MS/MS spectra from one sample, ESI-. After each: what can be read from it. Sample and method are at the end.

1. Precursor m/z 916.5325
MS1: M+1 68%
820.1064 20
315.1977 29
301.2175 100 C20H29O2-
269.2491 22 C17H33O2-
267.2321 26 C17H31O2-
216.1700 20
168.0434 33
167.0706 20 C9H11O3-
129.0571 24
98.8541 20
Tentative composition C48H80NNaO12P-. Another ion of the same compound would help confirm this. Confidence 0.65. tR 285 s. Collision energy 30.

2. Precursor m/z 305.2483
305.2489 75 precursor
141.0170 50
128.0112 17
113.0612 17 C6H9O2- loss of C14H24
99.0454 15 C5H7O2-
97.0660 29 C6H9O-
59.0137 100 C2H3O2-
C20H33O2-; most likely C20H34O2 as [M-H]-. No structure assigned. Confidence 0.83. The spectrum may be mixed. tR 285 s. Collision energy 30.

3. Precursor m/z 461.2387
296.3711 15
155.8696 15
113.0613 24 C6H9O2-
87.0087 27 C3H3O3-
77.0913 17
59.0139 100 C2H3O2-
Tentative composition C22H37O10-. Confidence 0.62. The spectrum may be mixed. tR 285 s. Collision energy 30.

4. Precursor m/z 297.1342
160.9207 90
87.0088 100 C3H3O3-
Tentative composition C15H21O6-. This scan alone may not settle the call. Confidence 0.71. The spectrum may be mixed. tR 285 s. Collision energy 30.

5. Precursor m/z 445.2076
223.0907 25
113.0611 24 C6H9O2-
87.0087 22 C3H3O3-
59.0139 100 C2H3O2-
Tentative composition C21H33O10-. Confidence 0.57. The spectrum may be mixed. tR 285 s. Collision energy 30.

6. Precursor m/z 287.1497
287.1500 6 precursor
227.9733 20
203.9744 12
165.1620 5
99.0452 5 C5H7O2- loss of C9H16O4
87.0089 8 C3H3O3-
59.0138 100 C2H3O2-
58.0195 6
Tentative composition C14H23O6-. Confidence 0.57. The spectrum may be mixed. tR 285 s. Collision energy 30.

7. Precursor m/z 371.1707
256.2330 27
185.1457 28
125.1535 32
87.0087 32 C3H3O3-
59.0138 100 C2H3O2-
50.0201 31
Tentative composition C18H27O8-. Confidence 0.59. The spectrum may be mixed. tR 285 s. Collision energy 30.

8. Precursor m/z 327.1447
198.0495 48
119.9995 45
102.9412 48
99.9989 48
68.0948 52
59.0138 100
Tentative composition C16H23O7-. This scan alone may not settle the call. The spectrum may be mixed. tR 285 s. Collision energy 30.

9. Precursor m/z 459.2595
138.9754 26
59.0139 100 C2H3O2-
57.9405 30
Tentative composition C23H39O9-. This scan alone may not settle the call. Confidence 0.86. The spectrum may be mixed. tR 285 s. Collision energy 30.

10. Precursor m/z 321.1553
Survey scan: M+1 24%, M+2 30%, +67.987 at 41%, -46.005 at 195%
250.0329 35
126.1025 30
113.0612 32 C6H9O2-
81.0459 31
59.0139 100 C2H3O2-
Tentative composition C14H25O8-. Confidence 0.85. tR 286 s. Collision energy 30.

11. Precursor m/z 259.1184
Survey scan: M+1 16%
259.1194 94 precursor
99.0450 16 C5H7O2- loss of C7H12O4
87.0085 100 C3H3O3- loss of C9H16O3
59.0138 66 C2H3O2-
C12H19O6-; most likely C11H18O4 as [M+HCOO]-. No structure assigned. Confidence 0.80. tR 286 s. Collision energy 30.

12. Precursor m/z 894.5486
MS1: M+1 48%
651.5064 6
504.3146 7
315.1982 20
306.9248 6
303.2331 9 C20H31O2-
293.2123 10 C18H29O3-
281.2478 8 C18H33O2-
279.2329 100 C18H31O2-
277.2180 15 C18H29O2-
271.2087 7
168.0437 19 C4H11NO4P-
159.1628 5
152.9961 7 C3H6O5P-
[M+CH3COO]- of C46H78NO10P; a weak lead is CCCCCC=CCC=CCC=CC=CC(O)CCCC(=O)OC(COC(=O)CCCCCCCCc1oc(CCC)c(C)c1C)COP(=O)([O-])OCC[N+](C)(C)C or something close to it. This scan alone may not settle the call. Confidence 0.52. tR 286 s. Collision energy 30.

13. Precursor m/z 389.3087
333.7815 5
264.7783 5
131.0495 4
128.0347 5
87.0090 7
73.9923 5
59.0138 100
Tentative formulas, best first: C22H45O3S-, score 0.28. The spectrum may be mixed. tR 286 s. Collision energy 30.

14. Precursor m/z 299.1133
247.9893 32
217.0029 72
162.8270 29
127.0405 39 C6H7O3- loss of C8H12O4
97.9577 31
87.0086 53 C3H3O3-
59.0139 100 C2H3O2-
Tentative composition C14H19O7-. Confidence 0.74. The spectrum may be mixed. tR 286 s. Collision energy 30.

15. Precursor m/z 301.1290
222.9501 17
113.0601 18 C6H9O2- loss of C8H12O5
99.0448 23 C5H7O2-
87.0086 35 C3H3O3-
59.0138 100 C2H3O2-
58.0746 17
Tentative composition C14H21O7-. Confidence 0.87. The spectrum may be mixed. tR 286 s. Collision energy 30.

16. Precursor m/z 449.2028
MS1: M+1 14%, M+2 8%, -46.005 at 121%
159.0852 51
138.0551 51
113.0604 68 C6H9O2-
87.0088 65 C3H3O3-
83.1104 49
59.0139 100 C2H3O2-
51.9100 48
Tentative composition C20H33O11-. Another ion of the same compound would help confirm this. Confidence 0.75. tR 286 s. Collision energy 30.

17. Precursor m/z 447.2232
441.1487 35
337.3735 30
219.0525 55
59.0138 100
Ion formula C21H35O10-; adduct and structure open. This scan alone may not settle the call. The spectrum may be mixed. tR 286 s. Collision energy 30.

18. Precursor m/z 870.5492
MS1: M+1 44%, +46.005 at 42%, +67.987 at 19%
730.7350 19
293.2130 58 C18H29O3-
291.1968 44 C18H27O3-
279.2343 72
277.2172 100 C18H29O2-
253.2163 32 C16H29O2-
152.9951 22 C3H6O5P-
123.9856 18
115.8788 21
Tentative composition C46H81NO12P-. This scan alone may not settle the call. Confidence 0.70. tR 286 s. Collision energy 30.

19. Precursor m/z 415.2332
276.7610 18
255.8795 18
162.9588 18
135.0375 18
87.0089 34 C3H3O3-
83.0747 17
59.0138 100 C2H3O2-
Tentative composition C21H35O8-. Confidence 0.65. The spectrum may be mixed. tR 287 s. Collision energy 30.

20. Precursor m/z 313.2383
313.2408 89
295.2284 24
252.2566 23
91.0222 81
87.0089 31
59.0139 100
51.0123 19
Not annotated. The spectrum may be mixed. tR 287 s. Collision energy 30.

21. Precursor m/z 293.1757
260.7887 57
193.1603 100 C13H21O- loss of C4H4O3
C17H25O4-; most likely C17H26O4 as [M-H]-. No structure assigned. This scan alone may not settle the call. Confidence 0.82. The spectrum may be mixed. tR 287 s. Collision energy 30.

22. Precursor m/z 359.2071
329.3076 9
244.1976 11
232.9132 10
168.9019 11
87.0087 16 C3H3O3-
59.0138 100 C2H3O2-
Tentative composition C18H31O7-. Confidence 0.65. The spectrum may be mixed. tR 287 s. Collision energy 30.

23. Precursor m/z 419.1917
337.2349 61
255.2322 43
113.0612 24 C6H9O2-
97.0661 23 C6H9O-
59.0138 100 C2H3O2-
57.0346 35 C3H5O-
Ion formula C19H31O10-; adduct and structure open. This scan alone may not settle the call. Confidence 0.95. The spectrum may be mixed. tR 287 s. Collision energy 30.

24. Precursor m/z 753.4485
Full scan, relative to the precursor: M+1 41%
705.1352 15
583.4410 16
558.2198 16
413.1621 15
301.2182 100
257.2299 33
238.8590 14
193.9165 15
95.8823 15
Ion formula C44H66O8P-; adduct and structure open. This scan alone may not settle the call. tR 287 s. Collision energy 30.

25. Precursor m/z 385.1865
119.1450 37
113.0611 54 C6H9O2-
111.0829 36
87.0090 36 C3H3O3-
59.0138 100 C2H3O2-
Tentative composition C19H29O8-. Confidence 0.86. The spectrum may be mixed. tR 287 s. Collision energy 30.

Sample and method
Sample origin: Caenorhabditis elegans
MS platform: Thermo Orbitrap ID-X Tribrid
Study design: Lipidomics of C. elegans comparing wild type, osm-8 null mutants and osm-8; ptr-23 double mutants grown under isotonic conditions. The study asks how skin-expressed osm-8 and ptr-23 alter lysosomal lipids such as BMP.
Material: whole worms (day 1 adults)
Method: negative mode lipidomics, C18
Medium: NGM plates with OP50, 51 mM NaCl
Genotype: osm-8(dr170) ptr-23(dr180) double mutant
Time: day 1 adult
Project: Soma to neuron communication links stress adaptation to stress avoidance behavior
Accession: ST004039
